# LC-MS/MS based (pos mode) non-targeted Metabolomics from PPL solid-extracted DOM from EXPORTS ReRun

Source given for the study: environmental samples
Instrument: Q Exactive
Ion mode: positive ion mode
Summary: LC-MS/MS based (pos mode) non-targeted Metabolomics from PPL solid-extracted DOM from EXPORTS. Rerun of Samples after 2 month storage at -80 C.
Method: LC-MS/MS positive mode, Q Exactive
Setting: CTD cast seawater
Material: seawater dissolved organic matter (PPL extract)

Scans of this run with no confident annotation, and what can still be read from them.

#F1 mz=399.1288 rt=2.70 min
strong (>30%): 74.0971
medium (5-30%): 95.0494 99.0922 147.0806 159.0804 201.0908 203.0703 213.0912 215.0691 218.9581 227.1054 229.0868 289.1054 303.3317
Best ion formula, uncertain: C18H23O10+. This scan alone may not settle the call. Much of the strong signal is not assigned to this ion.

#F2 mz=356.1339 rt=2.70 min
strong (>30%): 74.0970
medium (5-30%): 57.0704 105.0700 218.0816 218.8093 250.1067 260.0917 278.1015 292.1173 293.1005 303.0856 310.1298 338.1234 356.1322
Ion C16H22NO8+, likely [M+H]+ of C16H21NO8; structure open. This scan alone may not settle the call. Confidence 0.78.
Peak formulas, by exact mass: m/z 356.1322 C16H22NO8+ precursor; m/z 338.1234 C16H20NO7+; m/z 310.1298 C15H20NO6+; m/z 260.0917 C14H14NO4+; m/z 218.0816 C12H12NO3+; m/z 105.0700 C8H9+; m/z 74.0970 C4H12N+; m/z 57.0704 C4H9+

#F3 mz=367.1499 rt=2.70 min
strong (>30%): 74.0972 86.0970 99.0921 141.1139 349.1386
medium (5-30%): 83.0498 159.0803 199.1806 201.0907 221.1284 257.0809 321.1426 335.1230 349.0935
Best ion formula, uncertain: C17H23N2O7+. This ion alone may not settle the call. Confidence 0.52.
Peak formulas, by exact mass: m/z 257.0809 C15H13O4+; m/z 221.1284 C12H17N2O2+; m/z 201.0907 C13H13O2+; m/z 159.0803 C11H11O+; m/z 99.0921 C5H11N2+; m/z 86.0970 C5H12N+; m/z 83.0498 C5H7O+; m/z 74.0972 C4H12N+

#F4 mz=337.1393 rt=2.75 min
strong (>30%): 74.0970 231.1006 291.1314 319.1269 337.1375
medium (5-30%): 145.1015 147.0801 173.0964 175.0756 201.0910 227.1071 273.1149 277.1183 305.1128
Losses from the precursor: C2H4O2 to 277.1183. Low-mass fragments fit 145.1015 C11H13+, 74.0970 C4H12N+.

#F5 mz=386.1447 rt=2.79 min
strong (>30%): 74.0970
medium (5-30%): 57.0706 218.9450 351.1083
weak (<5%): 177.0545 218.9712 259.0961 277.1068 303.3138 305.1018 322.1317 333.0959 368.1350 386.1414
Best ion formula, uncertain: C17H24NO9+. This ion alone may not settle the call. Confidence 0.82.
Peak formulas, by exact mass: m/z 386.1414 C17H24NO9+ precursor; m/z 351.1083 C17H19O8+; m/z 177.0545 C10H9O3+; m/z 57.0706 C4H9+

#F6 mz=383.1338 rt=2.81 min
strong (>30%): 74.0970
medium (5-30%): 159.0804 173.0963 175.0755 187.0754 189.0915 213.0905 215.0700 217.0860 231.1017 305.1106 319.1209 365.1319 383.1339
Ion C18H23O9+, likely [M+H]+ of C18H22O9; structure open. This scan alone may not settle the call. Confidence 0.88.
Peak formulas, by exact mass: m/z 383.1339 C18H23O9+ precursor; m/z 231.1017 C14H15O3+; m/z 217.0860 C13H13O3+; m/z 215.0700 C13H11O3+; m/z 189.0915 C12H13O2+; m/z 187.0754 C12H11O2+; m/z 175.0755 C11H11O2+; m/z 173.0963 C12H13O+; m/z 159.0804 C11H11O+

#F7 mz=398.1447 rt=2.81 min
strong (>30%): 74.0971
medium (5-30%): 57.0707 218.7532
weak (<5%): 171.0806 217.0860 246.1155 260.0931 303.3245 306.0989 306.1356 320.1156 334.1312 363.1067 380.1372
Best ion formula, uncertain: C18H24NO9+. This ion alone may not settle the call. Confidence 0.83.
Peak formulas, by exact mass: m/z 260.0931 C14H14NO4+; m/z 74.0971 C4H12N+; m/z 57.0707 C4H9+

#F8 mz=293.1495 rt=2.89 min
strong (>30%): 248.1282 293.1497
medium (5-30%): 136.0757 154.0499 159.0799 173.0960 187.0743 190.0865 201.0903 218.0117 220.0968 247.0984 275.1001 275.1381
Best ion formula, uncertain: C15H21N2O4+. This scan alone may not settle the call. Confidence 0.79.
Possible structures for C15H20N2O4 [M+H]+ (probability): Bripiodionen, CC(C)C1OC(=C2C(=O)C(CC(N)=O)N=C2O)C=CC1C: 0.13; none of these: 0.87
Peak formulas, by exact mass: m/z 293.1497 C15H21N2O4+ precursor; m/z 248.1282 C14H18NO3+; m/z 220.0968 C12H14NO3+; m/z 190.0865 C11H12NO2+; m/z 173.0960 C12H13O+; m/z 154.0499 C7H8NO3+; m/z 136.0757 C8H10NO+
